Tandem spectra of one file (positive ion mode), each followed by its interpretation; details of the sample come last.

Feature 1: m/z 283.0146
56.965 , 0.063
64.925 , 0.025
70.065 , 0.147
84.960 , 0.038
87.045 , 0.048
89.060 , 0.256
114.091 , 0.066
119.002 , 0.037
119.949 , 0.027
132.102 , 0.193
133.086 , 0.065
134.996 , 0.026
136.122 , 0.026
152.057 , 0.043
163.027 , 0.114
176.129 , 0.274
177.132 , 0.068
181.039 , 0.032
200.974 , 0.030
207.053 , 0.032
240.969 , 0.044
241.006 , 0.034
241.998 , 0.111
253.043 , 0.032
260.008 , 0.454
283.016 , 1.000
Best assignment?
Small ions: 70.065 C4H8N+. Commonly read as 70.065 (proline immonium), though other structures fit. No formula scored well. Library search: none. Retention time: 21 s.

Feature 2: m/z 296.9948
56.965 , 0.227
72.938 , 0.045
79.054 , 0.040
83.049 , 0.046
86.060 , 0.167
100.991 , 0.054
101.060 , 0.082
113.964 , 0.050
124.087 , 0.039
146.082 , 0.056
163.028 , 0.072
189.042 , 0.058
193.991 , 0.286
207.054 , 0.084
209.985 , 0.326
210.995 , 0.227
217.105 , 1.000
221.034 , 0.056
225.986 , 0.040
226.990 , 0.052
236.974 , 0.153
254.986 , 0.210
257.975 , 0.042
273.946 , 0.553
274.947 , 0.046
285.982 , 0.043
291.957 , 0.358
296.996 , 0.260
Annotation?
Precursor loses C2H2O to 254.986, C2H4O2 to 236.974, C3H2O3 to 210.995. Small ions: 86.060 C4H8NO+. No formula scored well. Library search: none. Retention time: 22 s.

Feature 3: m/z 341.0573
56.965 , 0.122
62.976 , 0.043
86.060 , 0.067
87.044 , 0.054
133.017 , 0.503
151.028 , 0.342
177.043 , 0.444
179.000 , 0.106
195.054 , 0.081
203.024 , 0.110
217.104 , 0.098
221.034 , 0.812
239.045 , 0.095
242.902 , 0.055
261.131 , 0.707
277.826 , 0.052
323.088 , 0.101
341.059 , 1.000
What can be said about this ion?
Small ions: 87.044 C4H7O2+, 86.060 C4H8NO+. No formula scored well. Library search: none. Retention time: 26 s.

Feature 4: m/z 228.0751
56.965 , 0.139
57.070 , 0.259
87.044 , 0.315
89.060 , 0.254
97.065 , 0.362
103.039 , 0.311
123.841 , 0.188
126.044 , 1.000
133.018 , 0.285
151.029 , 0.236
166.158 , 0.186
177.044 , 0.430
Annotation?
Small ions: 103.039 C4H7O3+, 97.065 C6H9O+, 89.060 C4H9O2+, 87.044 C4H7O2+. Commonly read as 89.060 (polyethylene glycol unit), though other structures fit. No formula scored well. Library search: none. Retention time: 33 s.

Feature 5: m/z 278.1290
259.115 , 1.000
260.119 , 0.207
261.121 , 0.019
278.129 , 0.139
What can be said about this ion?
Tentative composition C10H22NaO7+. The selected precursor is its M+1 isotope peak. Confidence 0.52. Retention time: 64 s.

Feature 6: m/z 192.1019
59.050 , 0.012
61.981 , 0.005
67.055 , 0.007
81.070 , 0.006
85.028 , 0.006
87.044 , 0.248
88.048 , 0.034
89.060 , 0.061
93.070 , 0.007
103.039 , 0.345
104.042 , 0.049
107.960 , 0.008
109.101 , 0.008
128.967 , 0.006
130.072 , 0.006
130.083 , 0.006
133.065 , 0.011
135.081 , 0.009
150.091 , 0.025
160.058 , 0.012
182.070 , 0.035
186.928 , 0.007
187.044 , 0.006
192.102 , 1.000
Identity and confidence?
Tentative composition C11H14NO2+. Retention time: 130 s.

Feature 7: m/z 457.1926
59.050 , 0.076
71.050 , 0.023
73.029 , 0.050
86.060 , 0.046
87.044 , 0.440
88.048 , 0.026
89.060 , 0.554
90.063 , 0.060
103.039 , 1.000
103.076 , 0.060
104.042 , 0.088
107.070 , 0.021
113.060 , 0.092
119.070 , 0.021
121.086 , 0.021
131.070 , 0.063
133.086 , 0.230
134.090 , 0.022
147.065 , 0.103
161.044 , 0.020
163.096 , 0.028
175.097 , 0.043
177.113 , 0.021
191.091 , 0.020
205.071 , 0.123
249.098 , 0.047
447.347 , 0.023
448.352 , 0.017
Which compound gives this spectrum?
Small ions: 147.065 C6H11O4+, 131.070 C6H11O3+, 113.060 C6H9O2+, 103.076 C5H11O2+, 103.039 C4H7O3+, 89.060 C4H9O2+, 87.044 C4H7O2+, 59.050 C3H7O+. Commonly read as 89.060 (polyethylene glycol unit), though other structures fit. Candidate ion formulas, none certain: C19H29N4O9+ (score 0.22, explains 85%); C18H33O13+ (score 0.11, explains 82%). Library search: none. Retention time: 162 s.

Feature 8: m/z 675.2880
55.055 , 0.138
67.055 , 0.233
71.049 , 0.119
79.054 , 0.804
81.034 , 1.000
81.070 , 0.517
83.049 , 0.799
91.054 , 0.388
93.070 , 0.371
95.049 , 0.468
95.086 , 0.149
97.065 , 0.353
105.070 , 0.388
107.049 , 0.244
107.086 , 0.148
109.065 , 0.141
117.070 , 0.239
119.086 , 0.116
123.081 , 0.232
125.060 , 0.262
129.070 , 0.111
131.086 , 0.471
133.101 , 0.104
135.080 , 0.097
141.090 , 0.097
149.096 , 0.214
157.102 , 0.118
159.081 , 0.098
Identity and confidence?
Small ions: 157.102 C12H13+, 149.096 C10H13O+, 129.070 C10H9+, 125.060 C7H9O2+, 123.081 C8H11O+, 119.086 C9H11+, 117.070 C9H9+, 109.065 C7H9O+, 107.086 C8H11+, 107.049 C7H7O+, 105.070 C8H9+, 97.065 C6H9O+, 95.086 C7H11+, 95.049 C6H7O+, 93.070 C7H9+, 91.054 C7H7+, 83.049 C5H7O+, 81.070 C6H9+, 81.034 C5H5O+, 79.054 C6H7+, 71.049 C4H7O+, 67.055 C5H7+, 55.055 C4H7+. Commonly read as 91.054 (benzyl or tropylium), though other structures fit. No formula scored well. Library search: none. Retention time: 163 s.

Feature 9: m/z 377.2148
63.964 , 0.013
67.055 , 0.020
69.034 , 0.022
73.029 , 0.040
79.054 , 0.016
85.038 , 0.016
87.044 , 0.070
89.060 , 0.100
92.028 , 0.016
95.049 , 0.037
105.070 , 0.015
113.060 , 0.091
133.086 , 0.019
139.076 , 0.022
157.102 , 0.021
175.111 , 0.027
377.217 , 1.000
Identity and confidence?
Small ions: 113.060 C6H9O2+, 105.070 C8H9+, 95.049 C6H7O+, 89.060 C4H9O2+, 87.044 C4H7O2+, 79.054 C6H7+, 73.029 C3H5O2+, 69.034 C4H5O+, 67.055 C5H7+. Commonly read as 89.060 (polyethylene glycol unit), though other structures fit. No formula scored well. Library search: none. Retention time: 174 s.

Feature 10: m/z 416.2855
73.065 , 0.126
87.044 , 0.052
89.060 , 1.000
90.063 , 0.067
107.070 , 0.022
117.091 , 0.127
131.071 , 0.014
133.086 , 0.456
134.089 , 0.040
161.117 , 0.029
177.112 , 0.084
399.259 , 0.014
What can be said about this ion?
Likely 3,6,9,12,15,18,21,24-octaoxahexacosan-1-ol, CCOCCOCCOCCOCCOCCOCCOCCOCCO (C18H38O9, [M+NH4]+). Likely class: Organooxygen compounds. Confidence 0.73. Retention time: 184 s.
Possible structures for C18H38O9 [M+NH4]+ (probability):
0.73 3,6,9,12,15,18,21,24-octaoxahexacosan-1-ol, CCOCCOCCOCCOCCOCCOCCOCCOCCO
0.27 something else
Annotated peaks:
73.065 C4H9O+ (piece *CCOCC)
87.044 C4H7O2+
89.060 C4H9O2+
117.091 C6H13O2+ (piece *CCOCCOCC)

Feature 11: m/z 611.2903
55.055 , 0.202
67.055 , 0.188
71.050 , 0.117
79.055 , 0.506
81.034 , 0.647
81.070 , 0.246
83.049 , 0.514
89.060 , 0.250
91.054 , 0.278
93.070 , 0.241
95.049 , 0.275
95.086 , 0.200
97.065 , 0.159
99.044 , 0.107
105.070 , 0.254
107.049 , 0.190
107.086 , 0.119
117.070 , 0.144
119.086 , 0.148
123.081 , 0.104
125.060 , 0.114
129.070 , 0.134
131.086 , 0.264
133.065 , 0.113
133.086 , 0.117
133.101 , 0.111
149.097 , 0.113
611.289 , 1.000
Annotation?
Candidate ion formulas, none certain: C27H47O15+ (score 0.78, explains 95%). If right, neutral C27H46O15, [M+H]+. Assuming C27H47O15+: fragment formulas: 149.097 C10H13O+, 133.065 C9H9O+, 129.070 C10H9+, 125.060 C7H9O2+, 123.081 C8H11O+, 119.086 C9H11+, 117.070 C9H9+, 107.086 C8H11+, 107.049 C7H7O+, 105.070 C8H9+, 99.044 C5H7O2+, 97.065 C6H9O+, 95.086 C7H11+, 95.049 C6H7O+, 93.070 C7H9+, 91.054 C7H7+, 89.060 C4H9O2+, 83.049 C5H7O+, 81.070 C6H9+, 81.034 C5H5O+, 79.055 C6H7+, 71.050 C4H7O+, 67.055 C5H7+, 55.055 C4H7+. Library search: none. Retention time: 197 s.

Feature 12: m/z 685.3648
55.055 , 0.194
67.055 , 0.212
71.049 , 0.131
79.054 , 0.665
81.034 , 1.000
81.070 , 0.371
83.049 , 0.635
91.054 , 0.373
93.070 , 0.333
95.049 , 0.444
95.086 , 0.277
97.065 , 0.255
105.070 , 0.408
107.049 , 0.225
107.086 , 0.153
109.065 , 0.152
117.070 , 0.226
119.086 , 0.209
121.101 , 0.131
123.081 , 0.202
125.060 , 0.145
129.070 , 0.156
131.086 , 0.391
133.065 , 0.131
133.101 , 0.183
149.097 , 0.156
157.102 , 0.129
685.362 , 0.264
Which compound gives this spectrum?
Candidate ion formulas, none certain: C31H57O16+ (score 0.79, explains 96%). If right, neutral C31H56O16, [M+H]+. Assuming C31H57O16+: peaks explained: 157.102 C12H13+, 149.097 C10H13O+, 133.065 C9H9O+, 129.070 C10H9+, 125.060 C7H9O2+, 123.081 C8H11O+, 121.101 C9H13+, 119.086 C9H11+, 117.070 C9H9+, 109.065 C7H9O+, 107.086 C8H11+, 107.049 C7H7O+, 105.070 C8H9+, 97.065 C6H9O+, 95.086 C7H11+, 95.049 C6H7O+, 93.070 C7H9+, 91.054 C7H7+, 83.049 C5H7O+, 81.070 C6H9+, 81.034 C5H5O+, 79.054 C6H7+, 71.049 C4H7O+, 67.055 C5H7+, 55.055 C4H7+. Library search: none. Retention time: 203 s.

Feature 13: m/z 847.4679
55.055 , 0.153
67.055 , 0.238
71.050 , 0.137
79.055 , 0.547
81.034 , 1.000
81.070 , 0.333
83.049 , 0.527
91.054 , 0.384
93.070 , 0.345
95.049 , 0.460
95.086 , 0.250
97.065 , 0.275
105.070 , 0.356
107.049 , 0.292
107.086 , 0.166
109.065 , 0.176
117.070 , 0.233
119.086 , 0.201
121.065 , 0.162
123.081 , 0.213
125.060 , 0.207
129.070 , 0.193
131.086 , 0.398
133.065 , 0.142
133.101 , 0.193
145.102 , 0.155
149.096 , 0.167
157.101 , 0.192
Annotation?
Small ions: 157.101 C12H13+, 149.096 C10H13O+, 145.102 C11H13+, 129.070 C10H9+, 125.060 C7H9O2+, 123.081 C8H11O+, 121.065 C8H9O+, 119.086 C9H11+, 117.070 C9H9+, 109.065 C7H9O+, 107.086 C8H11+, 107.049 C7H7O+, 105.070 C8H9+, 97.065 C6H9O+, 95.086 C7H11+, 95.049 C6H7O+, 93.070 C7H9+, 91.054 C7H7+, 83.049 C5H7O+, 81.070 C6H9+, 81.034 C5H5O+, 79.055 C6H7+, 71.050 C4H7O+, 67.055 C5H7+. Commonly read as 91.054 (benzyl or tropylium), though other structures fit. No formula scored well. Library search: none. Retention time: 204 s.

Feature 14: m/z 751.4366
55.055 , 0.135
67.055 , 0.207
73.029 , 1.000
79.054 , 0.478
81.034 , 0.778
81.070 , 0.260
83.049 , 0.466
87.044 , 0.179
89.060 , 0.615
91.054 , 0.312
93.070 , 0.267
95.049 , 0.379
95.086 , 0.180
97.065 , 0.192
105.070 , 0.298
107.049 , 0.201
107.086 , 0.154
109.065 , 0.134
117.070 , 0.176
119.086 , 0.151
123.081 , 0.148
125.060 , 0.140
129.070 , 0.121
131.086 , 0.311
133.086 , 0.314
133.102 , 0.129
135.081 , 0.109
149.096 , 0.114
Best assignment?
Small ions: 149.096 C10H13O+, 135.081 C9H11O+, 129.070 C10H9+, 125.060 C7H9O2+, 123.081 C8H11O+, 119.086 C9H11+, 117.070 C9H9+, 109.065 C7H9O+, 107.086 C8H11+, 107.049 C7H7O+, 105.070 C8H9+, 97.065 C6H9O+, 95.086 C7H11+, 95.049 C6H7O+, 93.070 C7H9+, 91.054 C7H7+, 89.060 C4H9O2+, 87.044 C4H7O2+, 83.049 C5H7O+, 81.070 C6H9+, 81.034 C5H5O+, 79.054 C6H7+, 73.029 C3H5O2+, 67.055 C5H7+. Commonly read as 91.054 (benzyl or tropylium), 89.060 (polyethylene glycol unit), though other structures fit. No formula scored well. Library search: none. Retention time: 210 s.

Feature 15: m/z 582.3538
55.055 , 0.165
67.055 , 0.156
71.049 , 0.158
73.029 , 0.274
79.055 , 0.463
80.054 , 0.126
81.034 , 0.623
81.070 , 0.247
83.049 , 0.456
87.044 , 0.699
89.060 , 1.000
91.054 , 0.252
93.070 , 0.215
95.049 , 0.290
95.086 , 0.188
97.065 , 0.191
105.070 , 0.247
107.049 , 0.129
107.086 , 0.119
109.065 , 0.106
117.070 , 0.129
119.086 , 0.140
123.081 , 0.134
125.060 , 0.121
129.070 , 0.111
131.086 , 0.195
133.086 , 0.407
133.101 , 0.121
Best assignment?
Small ions: 129.070 C10H9+, 125.060 C7H9O2+, 123.081 C8H11O+, 119.086 C9H11+, 117.070 C9H9+, 109.065 C7H9O+, 107.086 C8H11+, 107.049 C7H7O+, 105.070 C8H9+, 97.065 C6H9O+, 95.086 C7H11+, 95.049 C6H7O+, 93.070 C7H9+, 91.054 C7H7+, 89.060 C4H9O2+, 87.044 C4H7O2+, 83.049 C5H7O+, 81.070 C6H9+, 81.034 C5H5O+, 79.055 C6H7+, 73.029 C3H5O2+, 71.049 C4H7O+, 67.055 C5H7+. Commonly read as 91.054 (benzyl or tropylium), 89.060 (polyethylene glycol unit), though other structures fit. No formula scored well. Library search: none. Retention time: 215 s.

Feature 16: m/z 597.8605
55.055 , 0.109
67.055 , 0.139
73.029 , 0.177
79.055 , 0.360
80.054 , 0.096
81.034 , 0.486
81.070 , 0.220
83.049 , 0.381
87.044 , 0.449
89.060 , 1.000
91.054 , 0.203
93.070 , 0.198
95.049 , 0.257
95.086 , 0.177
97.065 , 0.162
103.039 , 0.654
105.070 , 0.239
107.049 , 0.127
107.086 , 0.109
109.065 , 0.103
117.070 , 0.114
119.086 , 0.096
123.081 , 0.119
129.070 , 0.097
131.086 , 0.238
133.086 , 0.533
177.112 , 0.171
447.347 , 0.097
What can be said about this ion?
Small ions: 129.070 C10H9+, 123.081 C8H11O+, 119.086 C9H11+, 117.070 C9H9+, 109.065 C7H9O+, 107.086 C8H11+, 107.049 C7H7O+, 105.070 C8H9+, 103.039 C4H7O3+, 97.065 C6H9O+, 95.086 C7H11+, 95.049 C6H7O+, 93.070 C7H9+, 91.054 C7H7+, 89.060 C4H9O2+, 87.044 C4H7O2+, 83.049 C5H7O+, 81.070 C6H9+, 81.034 C5H5O+, 79.055 C6H7+, 73.029 C3H5O2+, 67.055 C5H7+. Commonly read as 91.054 (benzyl or tropylium), 89.060 (polyethylene glycol unit), though other structures fit. No formula scored well. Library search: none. Retention time: 223 s.

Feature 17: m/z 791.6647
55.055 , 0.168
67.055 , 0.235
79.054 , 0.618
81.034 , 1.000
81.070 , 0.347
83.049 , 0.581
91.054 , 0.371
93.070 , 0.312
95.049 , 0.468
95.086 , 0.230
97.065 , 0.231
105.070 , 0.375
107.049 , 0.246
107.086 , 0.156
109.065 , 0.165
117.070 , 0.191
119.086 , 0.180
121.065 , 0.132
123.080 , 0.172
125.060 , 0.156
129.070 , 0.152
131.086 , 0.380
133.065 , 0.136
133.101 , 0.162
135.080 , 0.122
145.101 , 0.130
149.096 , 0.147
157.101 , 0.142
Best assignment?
Small ions: 157.101 C12H13+, 149.096 C10H13O+, 145.101 C11H13+, 135.080 C9H11O+, 129.070 C10H9+, 125.060 C7H9O2+, 123.080 C8H11O+, 121.065 C8H9O+, 119.086 C9H11+, 117.070 C9H9+, 109.065 C7H9O+, 107.086 C8H11+, 107.049 C7H7O+, 105.070 C8H9+, 97.065 C6H9O+, 95.086 C7H11+, 95.049 C6H7O+, 93.070 C7H9+, 91.054 C7H7+, 83.049 C5H7O+, 81.070 C6H9+, 81.034 C5H5O+, 79.054 C6H7+, 67.055 C5H7+, 55.055 C4H7+. Commonly read as 91.054 (benzyl or tropylium), though other structures fit. No formula scored well. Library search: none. Retention time: 224 s.

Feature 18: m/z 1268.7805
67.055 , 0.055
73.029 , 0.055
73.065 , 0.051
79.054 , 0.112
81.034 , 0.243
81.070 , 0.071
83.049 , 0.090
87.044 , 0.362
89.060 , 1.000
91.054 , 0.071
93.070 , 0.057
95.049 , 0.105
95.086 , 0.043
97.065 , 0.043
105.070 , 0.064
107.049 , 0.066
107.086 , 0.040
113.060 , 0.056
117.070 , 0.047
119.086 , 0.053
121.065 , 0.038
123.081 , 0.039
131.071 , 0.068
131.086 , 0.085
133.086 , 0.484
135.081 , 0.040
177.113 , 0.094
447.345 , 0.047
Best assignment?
Small ions: 131.071 C6H11O3+, 119.086 C9H11+, 113.060 C6H9O2+, 107.049 C7H7O+, 105.070 C8H9+, 95.049 C6H7O+, 93.070 C7H9+, 91.054 C7H7+, 89.060 C4H9O2+, 87.044 C4H7O2+, 83.049 C5H7O+, 81.070 C6H9+, 81.034 C5H5O+, 79.054 C6H7+, 73.065 C4H9O+, 73.029 C3H5O2+, 67.055 C5H7+. Commonly read as 89.060 (polyethylene glycol unit), though other structures fit. No formula scored well. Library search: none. Retention time: 225 s.

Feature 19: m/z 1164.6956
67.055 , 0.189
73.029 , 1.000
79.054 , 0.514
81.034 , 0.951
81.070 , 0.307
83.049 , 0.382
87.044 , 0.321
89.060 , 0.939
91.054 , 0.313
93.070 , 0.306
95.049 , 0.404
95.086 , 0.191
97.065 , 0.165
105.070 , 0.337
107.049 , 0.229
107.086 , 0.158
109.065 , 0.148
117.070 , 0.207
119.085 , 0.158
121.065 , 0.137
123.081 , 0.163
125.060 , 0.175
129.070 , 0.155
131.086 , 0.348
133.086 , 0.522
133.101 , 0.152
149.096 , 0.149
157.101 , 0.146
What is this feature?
Small ions: 157.101 C12H13+, 149.096 C10H13O+, 129.070 C10H9+, 125.060 C7H9O2+, 123.081 C8H11O+, 121.065 C8H9O+, 119.085 C9H11+, 117.070 C9H9+, 109.065 C7H9O+, 107.086 C8H11+, 107.049 C7H7O+, 105.070 C8H9+, 97.065 C6H9O+, 95.086 C7H11+, 95.049 C6H7O+, 93.070 C7H9+, 91.054 C7H7+, 89.060 C4H9O2+, 87.044 C4H7O2+, 83.049 C5H7O+, 81.070 C6H9+, 81.034 C5H5O+, 79.054 C6H7+, 73.029 C3H5O2+, 67.055 C5H7+. Commonly read as 91.054 (benzyl or tropylium), 89.060 (polyethylene glycol unit), though other structures fit. No formula scored well. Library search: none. Retention time: 233 s.

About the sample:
MS platform: Q Exactive
Method: C18 RP-UHPLC Q Exactive positive
Run type: blank
Study: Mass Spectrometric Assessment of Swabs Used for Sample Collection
